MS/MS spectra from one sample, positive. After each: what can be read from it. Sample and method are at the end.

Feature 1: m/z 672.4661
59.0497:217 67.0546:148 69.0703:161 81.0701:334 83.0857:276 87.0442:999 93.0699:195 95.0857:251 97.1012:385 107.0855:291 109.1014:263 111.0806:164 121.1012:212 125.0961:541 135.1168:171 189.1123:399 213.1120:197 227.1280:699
Best ion formula, uncertain: C36H66NO10+. Retention 5.7 min.
Fragment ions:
59.0497: C3H7O+
67.0546: C5H7+
69.0703: C5H9+
81.0701: C6H9+
83.0857: C6H11+
87.0442: C4H7O2+
93.0699: C7H9+
95.0857: C7H11+
97.1012: C7H13+
107.0855: C8H11+
109.1014: C8H13+
111.0806: C7H11O+
189.1123: C9H17O4+
213.1120: C11H17O4+
227.1280: C12H19O4+

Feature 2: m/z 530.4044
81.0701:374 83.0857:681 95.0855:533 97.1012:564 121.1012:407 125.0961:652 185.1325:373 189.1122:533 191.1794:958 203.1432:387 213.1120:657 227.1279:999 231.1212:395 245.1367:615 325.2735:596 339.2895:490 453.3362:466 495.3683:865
C29H56NO7+; most likely C29H52O7 as [M+NH4]+. No structure assigned. A better scan would help confirm this. (p = 0.86). Retention 5.7 min.
Fragment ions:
81.0701: C6H9+
83.0857: C6H11+
95.0855: C7H11+
97.1012: C7H13+
185.1325: C14H17+
189.1122: C9H17O4+
191.1794: C14H23+
203.1432: C14H19O+
213.1120: C11H17O4+
227.1279: C12H19O4+
325.2735: C20H37O3+
339.2895: C21H39O3+
495.3683: C29H51O6+

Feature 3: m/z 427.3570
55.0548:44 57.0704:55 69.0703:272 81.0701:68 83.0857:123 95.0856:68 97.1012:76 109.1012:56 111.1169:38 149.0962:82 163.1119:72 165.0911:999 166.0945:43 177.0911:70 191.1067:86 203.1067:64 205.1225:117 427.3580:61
[M+H]+ of C29H46O2; a weak lead is CC(C)=CCCC(C)=CCCC(C)CCCC1(C)CCc2c(C)c(O)c(C)c(C)c2O1 or something close to it. Class: Prenol lipids. (p = 0.52). Retention 5.7 min.
Ranked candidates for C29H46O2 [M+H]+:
CC(C)=CCCC(C)=CCCC(C)CCCC1(C)CCc2c(C)c(O)c(C)c(C)c2O1, p=0.48
other, p=0.52
Fragment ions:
55.0548: C4H7+
57.0704: C4H9+
69.0703: C5H9+
81.0701: C6H9+
83.0857: C6H11+
95.0856: C7H11+
97.1012: C7H13+
109.1012: C8H13+
149.0962: C10H13O+
163.1119: C11H15O+
165.0911: C10H13O2+
177.0911: C11H13O2+
191.1067: C12H15O2+
203.1067: C13H15O2+
205.1225: C13H17O2+
427.3580: precursor

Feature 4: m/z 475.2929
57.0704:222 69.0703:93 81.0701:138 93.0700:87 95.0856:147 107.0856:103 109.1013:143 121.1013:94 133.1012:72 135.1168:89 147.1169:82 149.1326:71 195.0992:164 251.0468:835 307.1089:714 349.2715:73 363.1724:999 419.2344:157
Best ion formula, uncertain: C25H39N4O5+. The call may need more than this one scan. Some main peaks are unassigned, so the spectrum may be mixed. Retention 5.7 min.

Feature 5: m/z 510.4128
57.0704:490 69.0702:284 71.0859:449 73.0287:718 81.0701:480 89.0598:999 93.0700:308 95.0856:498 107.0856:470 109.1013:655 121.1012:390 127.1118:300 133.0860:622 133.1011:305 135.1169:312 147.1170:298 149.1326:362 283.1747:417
C30H56NO5+; most likely C30H52O5 as [M+NH4]+. No structure assigned. A better scan would help confirm this. (p = 0.71). Retention 5.7 min.
Fragment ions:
57.0704: C4H9+
69.0702: C5H9+
71.0859: C5H11+
73.0287: C3H5O2+
81.0701: C6H9+
93.0700: C7H9+
95.0856: C7H11+
107.0856: C8H11+
109.1013: C8H13+
127.1118: C8H15O+
147.1170: C11H15+
149.1326: C11H17+

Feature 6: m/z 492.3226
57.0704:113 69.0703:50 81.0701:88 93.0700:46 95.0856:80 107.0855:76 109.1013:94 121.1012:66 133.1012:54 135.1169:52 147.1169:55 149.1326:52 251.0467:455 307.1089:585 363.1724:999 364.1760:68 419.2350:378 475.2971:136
[M+NH4]+ of C28H43O4P; best candidate, uncertain: bis(2,4-ditert-butylphenyl) hydrogen phosphate, CC(C)(C)c1ccc(OP(=O)(O)Oc2ccc(C(C)(C)C)cc2C(C)(C)C)c(C(C)(C)C)c1. Class: Organic phosphoric acids and derivatives. (p = 0.61). Retention 5.8 min.
Ranked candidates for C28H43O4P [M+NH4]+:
bis(2,4-ditert-butylphenyl) hydrogen phosphate, CC(C)(C)c1ccc(OP(=O)(O)Oc2ccc(C(C)(C)C)cc2C(C)(C)C)c(C(C)(C)C)c1, p=0.61
bis(2,6-ditert-butylphenyl) hydrogen phosphate, CC(C)(C)c1cccc(C(C)(C)C)c1OP(=O)(O)Oc1c(C(C)(C)C)cccc1C(C)(C)C, p=0.04
bis(3,5-ditert-butylphenyl) hydrogen phosphate, CC(C)(C)c1cc(OP(=O)(O)Oc2cc(C(C)(C)C)cc(C(C)(C)C)c2)cc(C(C)(C)C)c1, p=0.03
other, p=0.32
Fragment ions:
57.0704: C4H9+
69.0703: C5H9+
81.0701: C6H9+
93.0700: C7H9+
95.0856: C7H11+
107.0855: C8H11+
109.1013: C8H13+
147.1169: C11H15+
149.1326: C11H17+
251.0467: C12H12O4P+
307.1089: C16H20O4P+
363.1724: C20H28O4P+
419.2350: C24H36O4P+
475.2971: C28H44O4P+

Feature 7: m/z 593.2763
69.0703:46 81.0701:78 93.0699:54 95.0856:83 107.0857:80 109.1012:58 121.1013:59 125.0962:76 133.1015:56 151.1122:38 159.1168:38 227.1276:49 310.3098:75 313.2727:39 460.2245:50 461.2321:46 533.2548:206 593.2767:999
Ranked ion formulas (unconfirmed): C34H41O9+ 0.26. Precursor loses C2H4O2 to 533.2548, C5H8O4 to 461.2321. By mass alone: 159.1168 C12H15+, 109.1012 C8H13+, 107.0857 C8H11+, 95.0856 C7H11+, 93.0699 C7H9+, 81.0701 C6H9+, 69.0703 C5H9+. Retention 5.7 min.

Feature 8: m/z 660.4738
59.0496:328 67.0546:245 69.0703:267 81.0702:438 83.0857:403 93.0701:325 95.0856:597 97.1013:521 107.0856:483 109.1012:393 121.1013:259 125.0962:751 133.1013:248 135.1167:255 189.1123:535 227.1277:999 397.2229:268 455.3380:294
Ranked ion formulas (unconfirmed): C39H67NO5P+ 0.13. By mass alone: 109.1012 C8H13+, 107.0856 C8H11+, 97.1013 C7H13+, 95.0856 C7H11+, 93.0701 C7H9+, 83.0857 C6H11+, 81.0702 C6H9+, 69.0703 C5H9+, 67.0546 C5H7+, 59.0496 C3H7O+. Retention 5.8 min.

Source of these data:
Organism: Homo sapiens
MS platform: Q Exactive
Preparation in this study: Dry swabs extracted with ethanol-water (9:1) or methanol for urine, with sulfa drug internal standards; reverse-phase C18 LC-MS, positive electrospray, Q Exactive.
Method: C18 positive ESI, Q Exactive
Extract: ethanol-water (9:1)
Material: feces
Clinical group: healthy
Study: Amerindians UrbanizationGradient
Tags: feces, urine, skin, urban
